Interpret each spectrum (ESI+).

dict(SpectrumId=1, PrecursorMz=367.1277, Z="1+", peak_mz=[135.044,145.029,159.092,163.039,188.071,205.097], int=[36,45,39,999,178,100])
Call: Fragments: 205.097 C11H13N2O2+, 188.071 C11H10NO2+, 163.039 C9H7O3+, 145.029 C9H5O2+. [M+H]+ of C20H18N2O5, probably N-Caffeoyltryptophan, O=C(C=Cc1ccc(O)c(O)c1)NC(Cc1c[nH]c2ccccc12)C(=O)O. Retention time: 419 s.
Chance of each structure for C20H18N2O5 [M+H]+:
  N-Caffeoyltryptophan, O=C(C=Cc1ccc(O)c(O)c1)NC(Cc1c[nH]c2ccccc12)C(=O)O (0.77)
  NC(Cc1c[nH]c2ccccc12)C(=O)OC(=O)C=Cc1ccc(O)c(O)c1 (0.03)
  other (0.20)

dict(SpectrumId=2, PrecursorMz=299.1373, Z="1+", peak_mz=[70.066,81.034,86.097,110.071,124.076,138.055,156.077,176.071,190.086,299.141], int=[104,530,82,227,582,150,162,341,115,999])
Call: Small ions: 124.076 C7H10NO+, 110.071 C5H8N3+, 81.034 C5H5O+. Commonly read as 110.071 (histidine immonium), though other structures fit. Formula candidates: C10H24N2O6P+, score 0.12. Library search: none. Retention time: 39 s.

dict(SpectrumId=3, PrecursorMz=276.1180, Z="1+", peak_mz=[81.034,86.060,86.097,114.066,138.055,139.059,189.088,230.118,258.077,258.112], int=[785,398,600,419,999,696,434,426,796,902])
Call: Precursor loses C6H10O5 to 114.066. Small ions: 138.055 C7H8NO2+, 86.097 C5H12N+, 81.034 C5H5O+. Commonly read as 86.097 (leucine or isoleucine immonium), though other structures fit. No confident formula. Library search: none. Retention time: 38 s.

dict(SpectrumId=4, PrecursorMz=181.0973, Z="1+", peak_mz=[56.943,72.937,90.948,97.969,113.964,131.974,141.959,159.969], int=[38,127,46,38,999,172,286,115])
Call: Ion formula C9H13N2O2+; adduct and structure open. A better scan would help confirm this. Some main peaks are unassigned, so the spectrum may be mixed. Retention time: 125 s.

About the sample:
Source: Paenibacillus alvei
Acquired on: Q Exactive
Study design: Three Paenibacillus species were grown in spent coffee grounds and sampled over an 8-day incubation. Uninoculated coffee grounds and culture medium blanks serve as controls to see how each bacterium changes the coffee metabolome.
Method: C18 positive mode Q Exactive
Treatment: inoculated with Paenibacillus
Extract: methanol-water 1:1
Time: 8 days
Material: spent coffee grounds
Data set: Paenibacillus in spent coffee grounds
